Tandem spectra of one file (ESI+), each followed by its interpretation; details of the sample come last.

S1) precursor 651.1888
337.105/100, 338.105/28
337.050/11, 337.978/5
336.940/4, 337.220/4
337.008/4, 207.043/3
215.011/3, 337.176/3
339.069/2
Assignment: Tentative formulas, best first: C23H40O19P+, score 0.12. RT 114 s.

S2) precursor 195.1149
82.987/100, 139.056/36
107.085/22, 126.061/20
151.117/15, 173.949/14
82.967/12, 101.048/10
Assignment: Tentative composition C8H20O3P+. This scan alone may not settle the call. Some main peaks are unassigned, so the spectrum may be mixed. RT 267 s.

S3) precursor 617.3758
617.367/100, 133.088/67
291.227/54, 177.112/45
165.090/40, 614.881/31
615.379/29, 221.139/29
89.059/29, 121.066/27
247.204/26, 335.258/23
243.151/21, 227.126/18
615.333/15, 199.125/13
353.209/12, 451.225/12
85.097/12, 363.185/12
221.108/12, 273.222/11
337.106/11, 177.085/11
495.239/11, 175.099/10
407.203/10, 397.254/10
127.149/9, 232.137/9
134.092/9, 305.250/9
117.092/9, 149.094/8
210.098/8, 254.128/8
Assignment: By mass alone: 127.149 C9H19+, 89.059 C4H9O2+. Often a marker: 89.059 (polyethylene glycol unit); isomers are possible. RT 377 s.

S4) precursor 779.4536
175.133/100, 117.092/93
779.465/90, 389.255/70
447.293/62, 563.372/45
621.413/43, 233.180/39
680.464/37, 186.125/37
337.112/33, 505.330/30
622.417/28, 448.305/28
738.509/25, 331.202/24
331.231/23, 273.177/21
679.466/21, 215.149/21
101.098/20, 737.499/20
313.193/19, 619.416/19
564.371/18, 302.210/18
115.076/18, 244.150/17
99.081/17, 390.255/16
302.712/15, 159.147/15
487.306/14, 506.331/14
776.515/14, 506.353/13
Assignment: By mass alone: 101.098 C6H13O+. RT 522 s.

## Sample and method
Organism: Homo sapiens
Acquired on: maXis
This injection: method: reverse phase C18, positive ESI, maXis II; clinical group: deceased; material: skin swab; extract: 80% methanol; treatment: decomposition of donor body outdoors
Dataset: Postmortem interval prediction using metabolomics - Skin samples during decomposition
